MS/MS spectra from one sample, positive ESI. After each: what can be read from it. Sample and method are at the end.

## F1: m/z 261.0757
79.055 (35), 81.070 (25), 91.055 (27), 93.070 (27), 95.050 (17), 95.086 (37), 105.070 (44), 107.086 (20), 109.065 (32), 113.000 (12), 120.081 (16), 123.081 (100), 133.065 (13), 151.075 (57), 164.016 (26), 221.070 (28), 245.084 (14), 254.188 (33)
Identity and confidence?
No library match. Formula candidates: C14H13O5+ (74% of fragment height). The first would be C14H12O5 as [M+H]+. If C14H13O5+: fragments: 133.065 C9H9O+, 109.065 C7H9O+, 105.070 C8H9+, 95.050 C6H7O+, 93.070 C7H9+, 91.055 C7H7+, 81.070 C6H9+, 79.055 C6H7+. Elutes at 9.1 min.

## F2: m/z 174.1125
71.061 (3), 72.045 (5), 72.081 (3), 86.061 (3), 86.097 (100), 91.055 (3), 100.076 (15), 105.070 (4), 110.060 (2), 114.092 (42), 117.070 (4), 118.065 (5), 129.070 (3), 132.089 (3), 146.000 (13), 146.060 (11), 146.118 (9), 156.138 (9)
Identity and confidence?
Likely formula C8H15NO3 ([M+H]+, ion C8H16NO3+). Likely class: Carboxylic acids and derivatives. (p = 0.90). Elutes at 9.2 min.
Peak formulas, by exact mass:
- 146.118: C7H16NO2+ (loss of CO)
- 114.092: C6H12NO+ (loss of C2H4O2)
- 100.076: C5H10NO+ (loss of C3H6O2)
- 86.097: C5H12N+ (loss of C3H4O3)
- 72.045: C3H6NO+
Structure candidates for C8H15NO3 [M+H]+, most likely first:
- N-Acetyl-allo-isoleucine, CCC(C)C(NC(C)=O)C(=O)O (0.07)
- N-acetyl-l-leucine, CC(=O)NC(CC(C)C)C(=O)O (0.05)
- something else (0.88)

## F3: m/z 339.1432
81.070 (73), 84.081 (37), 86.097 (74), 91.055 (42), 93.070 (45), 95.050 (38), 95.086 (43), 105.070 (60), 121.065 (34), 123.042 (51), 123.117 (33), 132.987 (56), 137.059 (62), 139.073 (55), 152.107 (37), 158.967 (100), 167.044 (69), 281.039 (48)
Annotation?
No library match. No formula scored well. By mass alone: 152.107 C9H14NO+, 123.117 C9H15+, 121.065 C8H9O+, 105.070 C8H9+, 95.086 C7H11+, 95.050 C6H7O+, 93.070 C7H9+, 91.055 C7H7+, 86.097 C5H12N+, 84.081 C5H10N+, 81.070 C6H9+. Elutes at 9.2 min.

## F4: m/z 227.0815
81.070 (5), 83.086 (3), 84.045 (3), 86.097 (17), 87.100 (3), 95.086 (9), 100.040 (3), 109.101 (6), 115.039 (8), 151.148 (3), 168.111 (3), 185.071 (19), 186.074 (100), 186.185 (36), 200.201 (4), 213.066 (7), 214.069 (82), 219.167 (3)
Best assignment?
Best ion formula, uncertain: C13H11N2O2+. The call may need more than this one scan. Much of the strong signal is not assigned to this ion. Elutes at 9.2 min.

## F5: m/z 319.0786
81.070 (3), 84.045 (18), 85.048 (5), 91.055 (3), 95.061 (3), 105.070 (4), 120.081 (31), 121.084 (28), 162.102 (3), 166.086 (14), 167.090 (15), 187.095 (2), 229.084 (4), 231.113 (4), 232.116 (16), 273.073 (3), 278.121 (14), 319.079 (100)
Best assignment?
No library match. Formula candidates: C12H11N6O5+ (51% of fragment height). By mass alone: 105.070 C8H9+, 95.061 C5H7N2+, 91.055 C7H7+, 84.045 C4H6NO+, 81.070 C6H9+. Elutes at 9.2 min.

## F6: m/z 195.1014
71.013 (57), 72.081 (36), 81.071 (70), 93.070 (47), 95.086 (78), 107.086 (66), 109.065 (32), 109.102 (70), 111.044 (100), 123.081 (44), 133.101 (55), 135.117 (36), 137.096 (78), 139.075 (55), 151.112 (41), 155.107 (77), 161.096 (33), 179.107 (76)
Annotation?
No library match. No formula scored well. Mass differences fit CO2 to 151.112, C3H2O3 to 109.102. By mass alone: 161.096 C11H13O+, 155.107 C9H15O2+, 151.112 C10H15O+, 137.096 C9H13O+, 135.117 C10H15+, 133.101 C10H13+, 123.081 C8H11O+, 111.044 C6H7O2+, 109.102 C8H13+, 109.065 C7H9O+, 107.086 C8H11+, 95.086 C7H11+, 93.070 C7H9+, 81.071 C6H9+, 71.013 C3H3O2+. Elutes at 9.3 min.

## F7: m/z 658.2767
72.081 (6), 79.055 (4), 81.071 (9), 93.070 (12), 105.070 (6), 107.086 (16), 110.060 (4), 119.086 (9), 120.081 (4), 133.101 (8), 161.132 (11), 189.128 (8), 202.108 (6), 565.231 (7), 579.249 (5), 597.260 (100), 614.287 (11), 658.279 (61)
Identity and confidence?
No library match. Formula candidates: C23H48NO20+ (93% of fragment height). By mass alone: 161.132 C12H17+, 133.101 C10H13+, 119.086 C9H11+, 107.086 C8H11+, 105.070 C8H9+, 93.070 C7H9+, 81.071 C6H9+, 72.081 C4H10N+. Elutes at 9.3 min.

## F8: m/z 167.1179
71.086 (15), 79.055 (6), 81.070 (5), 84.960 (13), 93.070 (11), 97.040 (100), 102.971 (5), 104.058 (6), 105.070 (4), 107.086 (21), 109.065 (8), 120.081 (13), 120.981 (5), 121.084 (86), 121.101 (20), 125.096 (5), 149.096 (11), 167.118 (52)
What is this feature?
Likely formula C9H14N2O ([M+H]+, ion C9H15N2O+). (p = 0.88). Elutes at 9.3 min.
Peak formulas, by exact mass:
- 167.118: precursor
- 125.096: C8H13O+ (loss of CH2N2)
- 120.081: C8H10N+ (loss of CH5NO)
- 109.065: C7H9O+ (loss of C2H6N2)
- 107.086: C8H11+ (loss of CH4N2O)
- 97.040: C4H5N2O+ (loss of C5H10)
- 93.070: C7H9+ (loss of C2H6N2O)
- 81.070: C6H9+ (loss of C3H6N2O)
- 79.055: C6H7+ (loss of C3H8N2O)
- 71.086: C5H11+ (loss of C4H4N2O)

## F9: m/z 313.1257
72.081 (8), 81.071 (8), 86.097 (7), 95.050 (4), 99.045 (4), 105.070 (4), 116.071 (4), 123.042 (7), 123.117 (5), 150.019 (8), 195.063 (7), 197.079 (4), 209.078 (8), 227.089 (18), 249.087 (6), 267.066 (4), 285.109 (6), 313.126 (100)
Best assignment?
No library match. No formula scored well. By mass alone: 123.117 C9H15+, 116.071 C5H10NO2+, 105.070 C8H9+, 99.045 C5H7O2+, 95.050 C6H7O+, 86.097 C5H12N+, 81.071 C6H9+. Elutes at 9.3 min.

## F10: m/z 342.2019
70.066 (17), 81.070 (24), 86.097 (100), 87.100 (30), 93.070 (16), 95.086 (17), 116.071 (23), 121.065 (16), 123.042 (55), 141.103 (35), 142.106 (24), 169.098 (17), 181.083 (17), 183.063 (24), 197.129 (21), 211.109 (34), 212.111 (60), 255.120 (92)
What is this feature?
Best ion formula, uncertain: C16H28N3O5+. The call may need more than this one scan. (p = 0.54). Elutes at 9.3 min.
Peak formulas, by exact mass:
- 211.109: C10H15N2O3+
- 197.129: C10H17N2O2+
- 183.063: C7H9N3O3+•
- 169.098: C8H13N2O2+
- 141.103: C7H13N2O+
- 121.065: C8H9O+
- 116.071: C5H10NO2+
- 95.086: C7H11+
- 93.070: C7H9+
- 86.097: C5H12N+
- 81.070: C6H9+
- 70.066: C4H8N+

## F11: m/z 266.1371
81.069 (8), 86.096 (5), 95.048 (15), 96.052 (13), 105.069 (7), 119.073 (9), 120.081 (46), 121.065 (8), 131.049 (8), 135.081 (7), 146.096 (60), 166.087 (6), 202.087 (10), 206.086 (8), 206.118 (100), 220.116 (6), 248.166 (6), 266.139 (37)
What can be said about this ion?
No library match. No formula scored well. Mass differences fit C2H4O2 to 206.118. By mass alone: 146.096 C10H12N+, 135.081 C9H11O+, 131.049 C9H7O+, 121.065 C8H9O+, 120.081 C8H10N+. Elutes at 9.4 min.

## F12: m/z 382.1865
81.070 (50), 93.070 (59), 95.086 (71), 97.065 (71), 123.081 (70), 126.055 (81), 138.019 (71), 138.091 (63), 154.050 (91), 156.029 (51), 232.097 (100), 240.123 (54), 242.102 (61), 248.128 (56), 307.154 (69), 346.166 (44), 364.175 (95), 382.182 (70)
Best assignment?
Likely formula C19H27NO7 ([M+H]+, ion C19H28NO7+). (p = 0.76). Elutes at 9.5 min.
Peak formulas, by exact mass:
- 364.175: C19H26NO6+ (loss of H2O)
- 346.166: C19H24NO5+ (loss of 2 H2O)
- 307.154: C17H23O5+ (loss of C2H5NO2)
- 248.128: C14H18NO3+
- 242.102: C11H16NO5+
- 240.123: C12H18NO4+
- 232.097: C13H14NO3+
- 156.029: C6H6NO4+
- 154.050: C7H8NO3+
- 138.091: C8H12NO+
- 138.019: C6H4NO3+
- 126.055: C6H8NO2+
- 123.081: C8H11O+
- 97.065: C6H9O+
- 95.086: C7H11+
- 93.070: C7H9+
- 81.070: C6H9+

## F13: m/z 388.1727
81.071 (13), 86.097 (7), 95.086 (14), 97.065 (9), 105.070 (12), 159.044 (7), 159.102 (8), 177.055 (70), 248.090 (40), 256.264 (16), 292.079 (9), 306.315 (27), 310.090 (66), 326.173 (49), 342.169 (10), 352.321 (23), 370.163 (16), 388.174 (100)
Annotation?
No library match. No formula scored well. Mass differences fit H2O to 370.163, CH2O2 to 342.169. By mass alone: 159.102 C8H15O3+, 105.070 C8H9+, 97.065 C6H9O+, 95.086 C7H11+, 86.097 C5H12N+, 81.071 C6H9+. Elutes at 9.5 min.

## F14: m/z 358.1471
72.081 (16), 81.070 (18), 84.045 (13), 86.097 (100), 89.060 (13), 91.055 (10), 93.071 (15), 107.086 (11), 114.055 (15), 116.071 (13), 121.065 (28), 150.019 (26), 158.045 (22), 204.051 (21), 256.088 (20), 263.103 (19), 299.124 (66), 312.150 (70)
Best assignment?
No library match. No formula scored well. By mass alone: 158.045 C6H8NO4+, 150.019 C7H4NO3+, 121.065 C8H9O+, 116.071 C5H10NO2+, 114.055 C5H8NO2+, 107.086 C8H11+, 93.071 C7H9+, 91.055 C7H7+, 89.060 C4H9O2+, 86.097 C5H12N+, 84.045 C4H6NO+, 81.070 C6H9+, 72.081 C4H10N+. Elutes at 9.6 min.

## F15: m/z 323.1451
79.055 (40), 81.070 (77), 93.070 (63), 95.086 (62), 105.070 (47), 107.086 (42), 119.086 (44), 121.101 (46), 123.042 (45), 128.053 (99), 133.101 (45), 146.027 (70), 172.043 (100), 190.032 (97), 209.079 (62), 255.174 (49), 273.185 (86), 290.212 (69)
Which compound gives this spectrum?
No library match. No formula scored well. By mass alone: 133.101 C10H13+, 121.101 C9H13+, 119.086 C9H11+, 107.086 C8H11+, 105.070 C8H9+, 95.086 C7H11+, 93.070 C7H9+, 81.070 C6H9+, 79.055 C6H7+. Elutes at 9.7 min.

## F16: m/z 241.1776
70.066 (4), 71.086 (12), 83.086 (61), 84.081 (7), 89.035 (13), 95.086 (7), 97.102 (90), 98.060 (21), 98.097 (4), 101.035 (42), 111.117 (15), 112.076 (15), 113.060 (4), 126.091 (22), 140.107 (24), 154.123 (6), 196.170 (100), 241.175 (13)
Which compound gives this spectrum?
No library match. No formula scored well. By mass alone: 71.086 C5H11+. Elutes at 9.7 min.

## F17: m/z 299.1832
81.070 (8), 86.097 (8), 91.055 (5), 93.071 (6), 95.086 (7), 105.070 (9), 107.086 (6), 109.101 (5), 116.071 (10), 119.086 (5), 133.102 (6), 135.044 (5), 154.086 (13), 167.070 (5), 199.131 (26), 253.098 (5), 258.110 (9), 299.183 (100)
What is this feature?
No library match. No formula scored well. By mass alone: 133.102 C10H13+, 119.086 C9H11+, 109.101 C8H13+, 107.086 C8H11+, 105.070 C8H9+, 95.086 C7H11+, 93.071 C7H9+, 91.055 C7H7+, 86.097 C5H12N+, 81.070 C6H9+. Elutes at 9.7 min.

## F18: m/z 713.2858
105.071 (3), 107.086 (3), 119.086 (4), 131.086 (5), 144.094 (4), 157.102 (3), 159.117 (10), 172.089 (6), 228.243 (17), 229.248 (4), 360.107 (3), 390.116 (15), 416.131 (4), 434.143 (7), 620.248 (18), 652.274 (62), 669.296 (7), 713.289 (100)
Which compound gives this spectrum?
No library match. No formula scored well. Mass differences fit CO2 to 669.296. By mass alone: 131.086 C10H11+, 119.086 C9H11+, 107.086 C8H11+, 105.071 C8H9+. Elutes at 9.7 min.

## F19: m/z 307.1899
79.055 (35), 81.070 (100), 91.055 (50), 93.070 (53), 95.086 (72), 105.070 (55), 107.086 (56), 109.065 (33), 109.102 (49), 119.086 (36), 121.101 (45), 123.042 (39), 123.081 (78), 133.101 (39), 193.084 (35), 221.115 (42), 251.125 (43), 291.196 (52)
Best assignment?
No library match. No formula scored well. By mass alone: 133.101 C10H13+, 123.081 C8H11O+, 121.101 C9H13+, 119.086 C9H11+, 109.102 C8H13+, 109.065 C7H9O+, 107.086 C8H11+, 105.070 C8H9+, 95.086 C7H11+, 93.070 C7H9+, 91.055 C7H7+, 81.070 C6H9+, 79.055 C6H7+. Elutes at 9.8 min.

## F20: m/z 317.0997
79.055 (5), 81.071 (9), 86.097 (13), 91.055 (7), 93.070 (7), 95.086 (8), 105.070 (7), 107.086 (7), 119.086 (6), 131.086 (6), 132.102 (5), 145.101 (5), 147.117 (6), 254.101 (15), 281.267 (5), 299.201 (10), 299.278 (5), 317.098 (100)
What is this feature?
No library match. No formula scored well. By mass alone: 147.117 C11H15+, 132.102 C6H14NO2+, 131.086 C10H11+, 119.086 C9H11+, 107.086 C8H11+, 105.070 C8H9+, 95.086 C7H11+, 93.070 C7H9+, 91.055 C7H7+, 86.097 C5H12N+, 81.071 C6H9+, 79.055 C6H7+. Elutes at 9.8 min.

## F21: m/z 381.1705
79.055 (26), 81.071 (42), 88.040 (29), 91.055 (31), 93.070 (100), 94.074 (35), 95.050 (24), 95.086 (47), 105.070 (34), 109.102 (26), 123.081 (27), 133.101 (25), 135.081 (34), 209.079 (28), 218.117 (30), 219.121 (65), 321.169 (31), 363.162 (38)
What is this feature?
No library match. No formula scored well. Mass differences fit H2O to 363.162. By mass alone: 135.081 C9H11O+, 123.081 C8H11O+, 109.102 C8H13+, 105.070 C8H9+, 95.086 C7H11+, 95.050 C6H7O+, 93.070 C7H9+, 91.055 C7H7+, 88.040 C3H6NO2+, 81.071 C6H9+, 79.055 C6H7+. Elutes at 9.8 min.

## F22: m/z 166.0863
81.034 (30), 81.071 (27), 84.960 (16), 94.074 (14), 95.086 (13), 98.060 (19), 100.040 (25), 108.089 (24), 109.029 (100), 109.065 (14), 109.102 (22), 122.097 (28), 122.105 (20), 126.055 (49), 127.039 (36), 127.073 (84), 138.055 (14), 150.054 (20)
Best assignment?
Best ion formula, uncertain: C9H12NO2+. (p = 0.63). Elutes at 9.8 min.
Peak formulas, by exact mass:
- 138.055: C7H8NO2+ (loss of C2H4)
- 126.055: C6H8NO2+ (loss of C3H4)
- 122.097: C8H12N+ (loss of CO2)
- 109.065: C7H9O+ (loss of C2H3NO)
- 109.029: C6H5O2+ (loss of C3H7N)
- 100.040: C4H6NO2+ (loss of C5H6)
- 98.060: C5H8NO+ (loss of C4H4O)
- 95.086: C7H11+ (loss of C2HNO2)
- 81.071: C6H9+ (loss of C3H3NO2)
- 81.034: C5H5O+ (loss of C4H7NO)

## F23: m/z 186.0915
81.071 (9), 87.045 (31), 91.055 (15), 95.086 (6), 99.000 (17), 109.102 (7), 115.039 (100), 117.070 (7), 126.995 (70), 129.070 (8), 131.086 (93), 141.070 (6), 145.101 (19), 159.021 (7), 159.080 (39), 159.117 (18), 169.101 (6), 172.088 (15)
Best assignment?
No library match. No formula scored well. Mass differences fit HCN to 159.080. By mass alone: 159.080 C11H11O+, 141.070 C11H9+, 131.086 C10H11+, 129.070 C10H9+, 117.070 C9H9+, 109.102 C8H13+, 91.055 C7H7+, 81.071 C6H9+. Elutes at 9.8 min.

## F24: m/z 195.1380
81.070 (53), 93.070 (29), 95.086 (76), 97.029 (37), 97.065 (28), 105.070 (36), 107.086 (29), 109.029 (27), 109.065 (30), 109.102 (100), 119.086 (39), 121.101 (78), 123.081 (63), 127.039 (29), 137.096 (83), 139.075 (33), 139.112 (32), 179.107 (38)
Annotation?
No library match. No formula scored well. Mass differences fit C4H8 to 139.075. By mass alone: 139.112 C9H15O+, 137.096 C9H13O+, 123.081 C8H11O+, 121.101 C9H13+, 119.086 C9H11+, 109.102 C8H13+, 109.065 C7H9O+, 109.029 C6H5O2+, 107.086 C8H11+, 105.070 C8H9+, 97.065 C6H9O+, 97.029 C5H5O2+, 95.086 C7H11+, 93.070 C7H9+, 81.070 C6H9+. Elutes at 9.8 min.

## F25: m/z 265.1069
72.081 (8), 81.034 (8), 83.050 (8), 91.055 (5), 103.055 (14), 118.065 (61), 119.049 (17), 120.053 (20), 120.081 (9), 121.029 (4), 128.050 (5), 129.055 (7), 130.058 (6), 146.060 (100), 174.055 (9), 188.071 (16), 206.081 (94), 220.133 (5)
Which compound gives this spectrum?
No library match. No formula scored well. Mass differences fit C6H10O4 to 119.049, C6H10O5 to 103.055. By mass alone: 146.060 C9H8NO+, 129.055 C6H9O3+, 120.081 C8H10N+, 118.065 C8H8N+, 103.055 C8H7+, 83.050 C5H7O+, 81.034 C5H5O+, 72.081 C4H10N+. Elutes at 9.8 min.

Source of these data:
Listed for the study as a whole: Fungi, Bacteria, Eukaryota
Preparation in this study: Sediment extracts analysed by UHPLC coupled to Q Exactive Orbitrap mass spectrometer.
Study design: Ocean sediments from the Arctic and the Gulf of Maine were profiled by untargeted metabolomics. The runs are single environmental samples with no treatment groups.
Method: UHPLC Q Exactive Orbitrap
Material: ocean sediment
Project: Ocean Sediments
Tags: Ocean sediments, marine metabolites
Repository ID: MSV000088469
